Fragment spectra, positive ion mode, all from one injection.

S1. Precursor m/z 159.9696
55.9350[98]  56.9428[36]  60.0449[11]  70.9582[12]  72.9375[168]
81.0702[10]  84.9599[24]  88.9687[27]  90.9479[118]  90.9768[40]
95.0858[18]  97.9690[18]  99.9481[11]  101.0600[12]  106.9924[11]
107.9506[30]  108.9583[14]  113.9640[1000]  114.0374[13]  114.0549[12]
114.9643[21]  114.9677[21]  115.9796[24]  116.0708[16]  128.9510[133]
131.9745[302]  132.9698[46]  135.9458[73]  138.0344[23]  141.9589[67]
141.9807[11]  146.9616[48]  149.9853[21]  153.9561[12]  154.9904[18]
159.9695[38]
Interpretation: Reads as inorganic or metal-containing ion. Estimated probability 0.80. Retention time: 2.4 min.

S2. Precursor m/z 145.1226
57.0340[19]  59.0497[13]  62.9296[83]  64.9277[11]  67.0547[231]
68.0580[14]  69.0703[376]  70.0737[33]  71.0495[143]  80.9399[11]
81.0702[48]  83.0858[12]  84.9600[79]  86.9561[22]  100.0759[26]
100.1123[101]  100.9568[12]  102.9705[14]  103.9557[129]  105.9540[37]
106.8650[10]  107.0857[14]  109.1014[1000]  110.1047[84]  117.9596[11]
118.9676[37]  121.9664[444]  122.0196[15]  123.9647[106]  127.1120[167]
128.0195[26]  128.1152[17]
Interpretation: Likely formula C8H16O2 ([M+H]+, ion C8H17O2+). Estimated probability 0.89. Retention time: 2.4 min.
Peak assignments: m/z 67.0547 C5H7+ loss of C3H10O2 | m/z 69.0703 C5H9+ loss of C3H8O2 | m/z 71.0495 C4H7O+ loss of C4H10O | m/z 81.0702 C6H9+ loss of C2H8O2 | m/z 109.1014 C8H13+ loss of 2 H2O | m/z 127.1120 C8H15O+ loss of H2O

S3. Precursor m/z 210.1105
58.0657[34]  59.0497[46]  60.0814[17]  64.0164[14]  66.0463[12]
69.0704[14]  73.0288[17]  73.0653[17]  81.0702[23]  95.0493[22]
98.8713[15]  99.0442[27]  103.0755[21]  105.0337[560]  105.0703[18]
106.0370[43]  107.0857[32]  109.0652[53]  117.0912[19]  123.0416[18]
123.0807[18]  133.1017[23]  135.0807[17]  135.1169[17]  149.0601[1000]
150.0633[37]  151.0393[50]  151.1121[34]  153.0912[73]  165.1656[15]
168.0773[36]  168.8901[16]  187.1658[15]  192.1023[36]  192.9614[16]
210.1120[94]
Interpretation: The ion is C9H17NNaO3+. Another ion of the same compound would help confirm this. Some main peaks are unassigned, so the spectrum may be mixed. Retention time: 2.4 min.

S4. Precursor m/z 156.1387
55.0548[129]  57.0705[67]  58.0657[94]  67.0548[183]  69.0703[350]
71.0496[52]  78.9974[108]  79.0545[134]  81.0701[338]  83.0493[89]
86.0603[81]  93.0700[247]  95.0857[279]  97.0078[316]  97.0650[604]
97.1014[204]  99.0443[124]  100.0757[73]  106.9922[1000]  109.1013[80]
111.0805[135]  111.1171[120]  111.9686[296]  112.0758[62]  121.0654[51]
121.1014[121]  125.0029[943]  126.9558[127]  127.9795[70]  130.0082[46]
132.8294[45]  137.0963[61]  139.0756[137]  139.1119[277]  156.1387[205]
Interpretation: The ion is C9H18NO+. Estimated probability 0.94. Retention time: 2.4 min.
Peak assignments: m/z 55.0548 C4H7+ | m/z 57.0705 C4H9+ loss of C5H9NO | m/z 58.0657 C3H8N+ loss of C6H10O | m/z 67.0548 C5H7+ loss of C4H11NO | m/z 69.0703 C5H9+ loss of C4H9NO | m/z 71.0496 C4H7O+ loss of C5H11N | m/z 79.0545 C6H7+ loss of C3H11NO | m/z 81.0701 C6H9+ loss of C3H9NO | m/z 83.0493 C5H7O+ loss of C4H11N | m/z 86.0603 C4H8NO+ loss of C5H10 | m/z 93.0700 C7H9+ loss of C2H9NO | m/z 95.0857 C7H11+ loss of C2H7NO | m/z 97.0650 C6H9O+ loss of C3H9N | m/z 97.1014 C7H13+ loss of C2H5NO | m/z 100.0757 C5H10NO+ loss of C4H8 | m/z 109.1013 C8H13+ loss of CH5NO | m/z 111.0805 C7H11O+ loss of C2H7N | m/z 111.1171 C8H15+ loss of CH3NO | m/z 112.0758 C6H10NO+ loss of C3H8 | m/z 121.1014 C9H13+ loss of H2O + NH3 | m/z 139.1119 C9H15O+ loss of NH3 | m/z 156.1387 C9H18NO+ (precursor)

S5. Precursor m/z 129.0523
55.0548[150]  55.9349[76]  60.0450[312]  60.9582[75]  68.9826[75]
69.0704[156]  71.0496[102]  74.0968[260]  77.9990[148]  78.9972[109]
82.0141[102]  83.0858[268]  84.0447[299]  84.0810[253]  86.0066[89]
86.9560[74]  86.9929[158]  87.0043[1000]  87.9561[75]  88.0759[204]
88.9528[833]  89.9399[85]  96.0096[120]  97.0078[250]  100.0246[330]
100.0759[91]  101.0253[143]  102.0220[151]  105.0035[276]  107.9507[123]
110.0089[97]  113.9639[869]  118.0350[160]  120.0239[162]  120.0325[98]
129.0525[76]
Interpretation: Mass differences fit C3H6 to 87.0043. Small ions: 84.0447 C4H6NO+, 60.0450 C2H6NO+. No confident formula. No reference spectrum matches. Retention time: 2.5 min.

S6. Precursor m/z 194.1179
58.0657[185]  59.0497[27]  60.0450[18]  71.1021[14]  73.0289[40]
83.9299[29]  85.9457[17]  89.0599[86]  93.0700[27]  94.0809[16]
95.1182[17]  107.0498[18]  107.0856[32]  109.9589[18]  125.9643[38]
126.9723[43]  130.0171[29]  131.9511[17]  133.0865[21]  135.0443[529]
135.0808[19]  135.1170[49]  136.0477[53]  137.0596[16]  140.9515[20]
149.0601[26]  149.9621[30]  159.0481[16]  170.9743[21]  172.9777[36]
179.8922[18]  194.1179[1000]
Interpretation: Tentative composition C11H16NO2+. Estimated probability 0.66. Retention time: 2.5 min.
Chance of each structure for C11H16NO2 [M]+: (3-carboxyphenyl)methyl-trimethylazanium, C[N+](C)(C)Cc1cccc(C(=O)O)c1 0.37 | (4-carboxyphenyl)methyl-trimethylazanium, C[N+](C)(C)Cc1ccc(C(=O)O)cc1 0.05 | other 0.58
Peak assignments: m/z 58.0657 C3H8N+ | m/z 59.0497 C3H7O+ | m/z 73.0289 C3H5O2+ | m/z 93.0700 C7H9+ | m/z 107.0856 C8H11+ loss of C3H5NO2 | m/z 135.0443 C8H7O2+ loss of C3H9N | m/z 135.1170 C10H15+ loss of CHNO2 | m/z 149.0601 C9H9O2+ loss of C2H7N | m/z 194.1179 C11H16NO2+ (precursor)

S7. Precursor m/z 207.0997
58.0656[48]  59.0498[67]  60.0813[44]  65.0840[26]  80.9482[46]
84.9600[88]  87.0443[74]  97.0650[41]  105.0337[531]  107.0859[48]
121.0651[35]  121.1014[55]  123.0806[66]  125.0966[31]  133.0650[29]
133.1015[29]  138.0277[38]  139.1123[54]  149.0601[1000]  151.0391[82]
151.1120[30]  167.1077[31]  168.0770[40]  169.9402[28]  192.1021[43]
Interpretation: The ion is C10H16NaO3+. Another ion of the same compound would help confirm this. Retention time: 2.5 min.

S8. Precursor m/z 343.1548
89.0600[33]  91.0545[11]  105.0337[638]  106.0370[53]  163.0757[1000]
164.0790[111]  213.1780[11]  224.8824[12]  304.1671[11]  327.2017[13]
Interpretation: [M+H]+ of C20H22O5; best candidate, uncertain: Di(propylene glycol) dibenzoate, CC(COCC(C)OC(=O)c1ccccc1)OC(=O)c1ccccc1. Estimated probability 0.61. Retention time: 2.6 min.
Chance of each structure for C20H22O5 [M+H]+: Di(propylene glycol) dibenzoate, CC(COCC(C)OC(=O)c1ccccc1)OC(=O)c1ccccc1 0.61 | 2-(2-benzoyloxypropoxy)propyl benzoate, CC(COC(=O)c1ccccc1)OCC(C)OC(=O)c1ccccc1 0.11 | 3-(3-benzoyloxypropoxy)propyl benzoate, O=C(OCCCOCCCOC(=O)c1ccccc1)c1ccccc1 0.10 | 2-(1-benzoyloxypropan-2-yloxy)propyl benzoate, CC(COC(=O)c1ccccc1)OC(C)COC(=O)c1ccccc1 0.09 | other 0.09
Peak assignments: m/z 105.0337 C7H5O+ | m/z 163.0757 C10H11O2+

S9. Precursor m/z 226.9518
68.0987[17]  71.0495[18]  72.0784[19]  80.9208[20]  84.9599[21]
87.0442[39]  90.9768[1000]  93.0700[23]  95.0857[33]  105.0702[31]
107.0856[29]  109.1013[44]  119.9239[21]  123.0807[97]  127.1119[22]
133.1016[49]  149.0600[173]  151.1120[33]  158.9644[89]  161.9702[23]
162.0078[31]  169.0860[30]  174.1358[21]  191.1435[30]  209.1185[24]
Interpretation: Reads as inorganic or metal-containing ion. Estimated probability 0.80. Retention time: 2.6 min.

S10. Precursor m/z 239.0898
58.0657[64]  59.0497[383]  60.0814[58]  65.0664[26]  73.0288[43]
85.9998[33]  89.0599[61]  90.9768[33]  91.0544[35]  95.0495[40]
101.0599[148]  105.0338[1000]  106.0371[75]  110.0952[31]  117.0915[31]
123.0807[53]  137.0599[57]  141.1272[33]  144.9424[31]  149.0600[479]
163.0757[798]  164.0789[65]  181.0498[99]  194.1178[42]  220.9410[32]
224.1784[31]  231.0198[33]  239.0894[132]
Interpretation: [M+Na]+ of C10H16O5; best candidate, uncertain: Lactone G (AA-DEG), O=C1CCCCC(=O)OCCOCCO1. Another ion of the same compound would help confirm this. Estimated probability 0.58. Retention time: 2.6 min.
Peak assignments: m/z 59.0497 C3H7O+ | m/z 73.0288 C3H5O2+ | m/z 89.0599 C4H9O2+ | m/z 95.0495 C6H7O+ | m/z 101.0599 C5H9O2+ | m/z 105.0338 C7H5O+ | m/z 123.0807 C8H11O+ | m/z 137.0599 C8H9O2+ | m/z 149.0600 C9H9O2+ loss of CH7NaO3 | m/z 163.0757 C10H11O2+ loss of H5NaO3 | m/z 239.0894 C10H16NaO5+ (precursor)

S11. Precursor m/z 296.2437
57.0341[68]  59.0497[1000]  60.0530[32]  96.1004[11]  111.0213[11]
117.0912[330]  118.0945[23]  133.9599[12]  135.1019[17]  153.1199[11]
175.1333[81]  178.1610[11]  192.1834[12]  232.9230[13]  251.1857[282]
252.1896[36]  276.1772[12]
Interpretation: Likely formula C14H30O5 ([M+NH4]+, ion C14H34NO5+). Estimated probability 0.71. Retention time: 2.6 min.
Chance of each structure for C14H30O5 [M+NH4]+: CCOCC(C)OCC(C)OCC(C)OCC(C)O 0.27 | 2-[2-[2-(2-ethoxypropoxy)propoxy]propoxy]propan-1-ol, CCOC(C)COC(C)COC(C)COC(C)CO 0.08 | CCOCCCOCCCOCCCOCCCO (in silico) 0.03 | other 0.62
Peak assignments: m/z 57.0341 C3H5O+ | m/z 59.0497 C3H7O+ | m/z 117.0912 C6H13O2+ | m/z 251.1857 C12H27O5+ loss of C2H7N

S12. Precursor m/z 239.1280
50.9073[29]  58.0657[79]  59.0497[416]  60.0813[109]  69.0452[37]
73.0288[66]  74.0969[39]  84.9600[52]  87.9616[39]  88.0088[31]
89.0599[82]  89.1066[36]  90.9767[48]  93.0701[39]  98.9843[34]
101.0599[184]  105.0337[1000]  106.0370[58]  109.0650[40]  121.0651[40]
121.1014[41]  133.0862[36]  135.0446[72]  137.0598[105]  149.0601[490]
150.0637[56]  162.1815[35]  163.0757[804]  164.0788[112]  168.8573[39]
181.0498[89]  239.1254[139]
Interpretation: Likely formula C13H18O4 ([M+H]+, ion C13H19O4+). Estimated probability 0.71. Retention time: 2.6 min.
Peak assignments: m/z 59.0497 C3H7O+ | m/z 73.0288 C3H5O2+ | m/z 89.0599 C4H9O2+ | m/z 101.0599 C5H9O2+ | m/z 105.0337 C7H5O+ | m/z 109.0650 C7H9O+ | m/z 121.1014 C9H13+ | m/z 135.0446 C8H7O2+ | m/z 137.0598 C8H9O2+ | m/z 149.0601 C9H9O2+ loss of C4H10O2 | m/z 163.0757 C10H11O2+ loss of C3H8O2 | m/z 181.0498 C9H9O4+ loss of C4H10 | m/z 239.1254 C13H19O4+ (precursor)

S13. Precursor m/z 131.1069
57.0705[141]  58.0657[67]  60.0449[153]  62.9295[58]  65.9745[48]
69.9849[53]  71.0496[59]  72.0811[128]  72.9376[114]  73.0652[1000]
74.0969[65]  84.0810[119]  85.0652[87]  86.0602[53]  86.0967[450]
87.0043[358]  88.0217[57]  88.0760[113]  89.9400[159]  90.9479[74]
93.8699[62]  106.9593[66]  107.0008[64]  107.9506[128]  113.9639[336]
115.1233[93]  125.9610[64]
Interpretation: Small ions: 88.0760 C4H10NO+, 86.0967 C5H12N+, 86.0602 C4H8NO+, 85.0652 C5H9O+, 84.0810 C5H10N+, 74.0969 C4H12N+, 73.0652 C4H9O+, 72.0811 C4H10N+, 71.0496 C4H7O+, 60.0449 C2H6NO+, 58.0657 C3H8N+, 57.0705 C4H9+. No confident formula. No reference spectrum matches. Retention time: 2.6 min.

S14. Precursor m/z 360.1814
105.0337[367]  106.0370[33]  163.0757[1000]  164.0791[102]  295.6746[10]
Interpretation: [M+NH4]+ of C20H22O5; best candidate, uncertain: Di(propylene glycol) dibenzoate, CC(COCC(C)OC(=O)c1ccccc1)OC(=O)c1ccccc1. Class: Benzene and substituted derivatives. Estimated probability 0.63. Retention time: 2.7 min.
Chance of each structure for C20H22O5 [M+NH4]+: Di(propylene glycol) dibenzoate, CC(COCC(C)OC(=O)c1ccccc1)OC(=O)c1ccccc1 0.63 | 2-(2-benzoyloxypropoxy)propyl benzoate, CC(COC(=O)c1ccccc1)OCC(C)OC(=O)c1ccccc1 0.14 | 2-(1-benzoyloxypropan-2-yloxy)propyl benzoate, CC(COC(=O)c1ccccc1)OC(C)COC(=O)c1ccccc1 0.06 | 3-(3-benzoyloxypropoxy)propyl benzoate, O=C(OCCCOCCCOC(=O)c1ccccc1)c1ccccc1 0.04 | other 0.13
Peak assignments: m/z 105.0337 C7H5O+ | m/z 163.0757 C10H11O2+

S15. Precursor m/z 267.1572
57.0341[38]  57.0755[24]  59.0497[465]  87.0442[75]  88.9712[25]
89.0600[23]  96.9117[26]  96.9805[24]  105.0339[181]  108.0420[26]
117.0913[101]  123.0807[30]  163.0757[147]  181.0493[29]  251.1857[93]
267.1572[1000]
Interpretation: Likely formula C13H24O4 ([M+Na]+, ion C13H24NaO4+). Another ion of the same compound would help confirm this. Estimated probability 0.73. Retention time: 2.7 min.
Peak assignments: m/z 57.0341 C3H5O+ | m/z 59.0497 C3H7O+ | m/z 87.0442 C4H7O2+ | m/z 89.0600 C4H9O2+ | m/z 105.0339 C7H5O+ | m/z 117.0913 C6H13O2+ | m/z 123.0807 C8H11O+ | m/z 267.1572 C13H24NaO4+ (precursor)

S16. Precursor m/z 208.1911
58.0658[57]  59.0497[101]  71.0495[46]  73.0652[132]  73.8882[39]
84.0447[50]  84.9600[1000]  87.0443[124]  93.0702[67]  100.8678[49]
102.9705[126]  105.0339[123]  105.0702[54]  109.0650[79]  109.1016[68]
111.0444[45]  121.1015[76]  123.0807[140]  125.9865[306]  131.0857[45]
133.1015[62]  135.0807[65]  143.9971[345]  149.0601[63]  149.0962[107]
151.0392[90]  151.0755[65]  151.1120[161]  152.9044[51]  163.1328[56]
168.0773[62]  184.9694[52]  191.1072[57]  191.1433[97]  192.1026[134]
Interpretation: Tentative composition C10H26NO3+. A better scan would help confirm this. Some main peaks are unassigned, so the spectrum may be mixed. Retention time: 2.7 min.

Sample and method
MS platform: Q Exactive
Sample: run type: blank; method: C18 positive mode DDA Q Exactive
Title: Maternal Infant Mouse Antibiotics
Tags: antibiotics, milk
